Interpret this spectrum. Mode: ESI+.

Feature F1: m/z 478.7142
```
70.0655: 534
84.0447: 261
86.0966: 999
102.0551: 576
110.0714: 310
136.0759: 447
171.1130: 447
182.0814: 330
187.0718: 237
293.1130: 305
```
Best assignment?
By mass alone: 171.1130 C8H15N2O2+, 136.0759 C8H10NO+, 110.0714 C5H8N3+, 102.0551 C4H8NO2+, 86.0966 C5H12N+, 84.0447 C4H6NO+, 70.0655 C4H8N+. Commonly read as 136.0759 (tyrosine immonium), 110.0714 (histidine immonium), 86.0966 (leucine or isoleucine immonium), though other structures fit. Retention 2.0 min.

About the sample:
Source: Mus musculus
Acquired on: Q Exactive
Sample: material: colon; extract: methanol-water (1:1); method: reverse phase C18, positive ESI, Q Exactive
Title: ABX 3D Mouse Plates 1-16
